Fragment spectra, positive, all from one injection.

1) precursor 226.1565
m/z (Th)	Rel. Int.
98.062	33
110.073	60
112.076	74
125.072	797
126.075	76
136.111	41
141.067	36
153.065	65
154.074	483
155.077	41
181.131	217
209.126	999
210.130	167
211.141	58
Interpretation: Best ion formula, uncertain: C11H20N3O2+. The call may need more than this one scan. RT = 1.2 min

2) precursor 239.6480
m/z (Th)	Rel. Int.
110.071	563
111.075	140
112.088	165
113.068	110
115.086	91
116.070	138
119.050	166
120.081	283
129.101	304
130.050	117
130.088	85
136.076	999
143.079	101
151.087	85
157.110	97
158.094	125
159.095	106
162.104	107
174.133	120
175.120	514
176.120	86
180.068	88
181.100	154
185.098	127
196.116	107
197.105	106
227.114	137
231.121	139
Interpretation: Unknown. RT = 1.6 min

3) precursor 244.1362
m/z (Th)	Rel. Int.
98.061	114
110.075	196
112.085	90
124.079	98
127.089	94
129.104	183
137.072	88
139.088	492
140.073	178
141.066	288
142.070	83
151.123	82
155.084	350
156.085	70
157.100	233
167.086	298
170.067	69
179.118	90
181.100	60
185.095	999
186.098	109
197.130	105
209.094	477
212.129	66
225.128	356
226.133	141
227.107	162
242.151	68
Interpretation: Unassigned. RT = 1.0 min

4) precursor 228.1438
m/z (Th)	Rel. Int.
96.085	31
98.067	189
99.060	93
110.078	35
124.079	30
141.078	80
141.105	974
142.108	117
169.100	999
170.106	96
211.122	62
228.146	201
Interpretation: Best ion formula, uncertain: C9H18N5O2+. The call may need more than this one scan. Some main peaks are unassigned, so the spectrum may be mixed. RT = 1.1 min

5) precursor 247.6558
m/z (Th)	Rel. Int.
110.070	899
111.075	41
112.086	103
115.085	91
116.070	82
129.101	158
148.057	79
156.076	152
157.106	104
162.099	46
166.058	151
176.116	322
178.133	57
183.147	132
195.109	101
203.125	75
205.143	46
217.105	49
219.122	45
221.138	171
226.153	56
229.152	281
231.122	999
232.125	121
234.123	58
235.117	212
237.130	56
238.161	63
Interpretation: Unassigned. RT = 1.1 min

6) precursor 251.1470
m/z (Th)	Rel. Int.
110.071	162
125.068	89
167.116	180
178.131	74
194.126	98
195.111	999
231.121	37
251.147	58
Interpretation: Small ions: 110.071 C5H8N3+. Commonly read as 110.071 (histidine immonium), though other structures fit. Candidate ion formulas, none certain: C10H20N4NaO2+ (90% of fragment height). RT = 1.3 min

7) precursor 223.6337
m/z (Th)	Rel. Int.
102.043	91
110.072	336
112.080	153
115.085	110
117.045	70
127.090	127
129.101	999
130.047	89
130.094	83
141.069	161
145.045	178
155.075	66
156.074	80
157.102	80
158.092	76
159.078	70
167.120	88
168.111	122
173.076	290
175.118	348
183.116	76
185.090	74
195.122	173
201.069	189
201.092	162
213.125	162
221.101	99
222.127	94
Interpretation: Unknown. RT = 1.0 min

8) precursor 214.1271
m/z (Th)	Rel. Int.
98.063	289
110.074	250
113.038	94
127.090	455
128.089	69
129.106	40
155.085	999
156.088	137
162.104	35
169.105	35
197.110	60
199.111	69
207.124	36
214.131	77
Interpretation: No annotation. RT = 0.9 min

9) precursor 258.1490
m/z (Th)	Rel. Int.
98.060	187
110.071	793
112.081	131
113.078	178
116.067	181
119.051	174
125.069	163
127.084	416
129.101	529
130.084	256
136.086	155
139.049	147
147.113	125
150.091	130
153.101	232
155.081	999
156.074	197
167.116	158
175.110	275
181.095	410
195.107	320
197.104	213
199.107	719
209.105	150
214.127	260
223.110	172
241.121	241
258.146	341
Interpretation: Precursor loses NH3 to 241.121. Small ions: 98.060 C5H8NO+. RT = 1.0 min

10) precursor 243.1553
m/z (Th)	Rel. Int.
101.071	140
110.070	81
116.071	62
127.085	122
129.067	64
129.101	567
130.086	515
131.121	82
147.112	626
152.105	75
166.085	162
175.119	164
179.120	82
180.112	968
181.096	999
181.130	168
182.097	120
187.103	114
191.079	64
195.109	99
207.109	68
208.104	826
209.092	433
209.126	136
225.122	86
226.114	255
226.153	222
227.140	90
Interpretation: No confident match or formula. RT = 1.1 min

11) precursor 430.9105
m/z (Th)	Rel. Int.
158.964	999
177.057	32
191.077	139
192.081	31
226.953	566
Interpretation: Reads as salt cluster ion (C6O6F9Na4+). RT = 0.9 min

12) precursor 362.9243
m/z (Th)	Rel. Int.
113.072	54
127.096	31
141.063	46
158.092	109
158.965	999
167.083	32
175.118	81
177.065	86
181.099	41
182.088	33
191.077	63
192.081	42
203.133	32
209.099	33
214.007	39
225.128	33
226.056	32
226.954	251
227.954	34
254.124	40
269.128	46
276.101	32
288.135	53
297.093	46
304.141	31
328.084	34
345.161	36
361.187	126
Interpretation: Reads as salt cluster ion (C5HO6F6Na4+). This scan alone may not settle the call. RT = 0.9 min

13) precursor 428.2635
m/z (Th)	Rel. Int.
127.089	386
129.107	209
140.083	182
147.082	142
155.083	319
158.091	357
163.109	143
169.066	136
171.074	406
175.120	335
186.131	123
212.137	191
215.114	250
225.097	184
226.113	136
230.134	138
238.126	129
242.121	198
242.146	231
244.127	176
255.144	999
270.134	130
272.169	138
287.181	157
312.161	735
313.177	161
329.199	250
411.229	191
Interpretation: Ion C18H34N7O5+, likely [M+H]+ of C18H33N7O5; structure open. This scan alone may not settle the call. RT = 1.2 min.
Peak formulas, by exact mass: 287.181 C11H23N6O3+ (loss of C7H11NO2) | 270.134 C13H20NO5+ (loss of C5H14N6) | 255.144 C11H19N4O3+ (loss of C7H15N3O2) | 244.127 C8H16N6O3+• | 242.146 C6H20N5O5+ (loss of C12H14N2) | 230.134 C7H16N7O2+ (loss of C11H18O3) | 226.113 C5H16N5O5+ | 225.097 C9H13N4O3+ | 215.114 C8H15N4O3+ | 212.137 C8H16N6O+• | 171.074 C5H9N5O2+• | 169.066 C12H9O+

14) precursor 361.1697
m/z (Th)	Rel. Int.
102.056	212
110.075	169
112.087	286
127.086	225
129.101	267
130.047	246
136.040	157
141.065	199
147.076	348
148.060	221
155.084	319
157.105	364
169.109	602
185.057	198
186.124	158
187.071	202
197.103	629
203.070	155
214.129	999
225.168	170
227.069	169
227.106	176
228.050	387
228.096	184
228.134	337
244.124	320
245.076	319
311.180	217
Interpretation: Ion C14H25N4O7+, likely [M+H]+ of C14H24N4O7; structure open. This scan alone may not settle the call. RT = 1.2 min.
Peak formulas, by exact mass: 245.076 C9H13N2O6+ (loss of C5H12N2O) | 228.134 C10H18N3O3+ (loss of C4H7NO4) | 228.096 C9H14N3O4+ (loss of C5H11NO3) | 228.050 C9H10NO6+ (loss of C5H15N3O) | 227.106 C13H13N3O+• | 227.069 C12H9N3O2+• | 203.070 C12H11O3+ (loss of C2H14N4O4) | 197.103 C8H13N4O2+ (loss of C6H12O5) | 187.071 C7H11N2O4+ (loss of C7H14N2O3) | 186.124 C8H16N3O2+ (loss of C6H9NO5) | 185.057 C7H9N2O4+ (loss of C7H16N2O3) | 169.109 C7H13N4O+ (loss of C7H12O6) | 155.084 C12H11+ | 148.060 C5H10NO4+ | 147.076 C5H11N2O3+ | 141.065 C6H9N2O2+ | 136.040 C7H6NO2+ | 127.086 C6H11N2O+ | 112.087 C5H10N3+ | 102.056 C4H8NO2+
Chance of each structure for C14H24N4O7 [M+H]+: 0.42 Val-Asn-Glu, CC(C)C(N)C(=O)NC(CC(N)=O)C(=O)NC(CCC(=O)O)C(=O)O | 0.58 not listed

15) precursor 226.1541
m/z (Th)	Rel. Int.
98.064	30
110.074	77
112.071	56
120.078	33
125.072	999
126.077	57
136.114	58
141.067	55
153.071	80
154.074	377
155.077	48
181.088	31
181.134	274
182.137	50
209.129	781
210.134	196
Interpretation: Best ion formula, uncertain: C11H20N3O2+. The call may need more than this one scan. RT = 1.2 min.
Peak formulas, by exact mass: 209.129 C11H17N2O2+ (loss of NH3) | 181.134 C10H17N2O+ (loss of CH3NO) | 154.074 C7H10N2O2+• | 125.072 C6H9N2O+ (loss of C5H11NO)
Chance of each structure for C11H19N3O2 [M+H]+: 0.25 NCCCCC1NC(=O)C2CCCN2C1=O | 0.75 not listed

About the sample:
Organism: Cutibacterium acnes
Acquired on: maXis
Preparation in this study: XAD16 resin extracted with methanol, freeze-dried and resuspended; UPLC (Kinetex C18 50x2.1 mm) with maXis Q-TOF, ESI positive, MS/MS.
Setting: anaerobic
Material: culture XAD16 extract
Method: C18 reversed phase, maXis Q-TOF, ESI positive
Extract: methanol-water (4:1)
Strain: KPA171202
Medium: BHI with XAD16
Treatment: monoculture
Study: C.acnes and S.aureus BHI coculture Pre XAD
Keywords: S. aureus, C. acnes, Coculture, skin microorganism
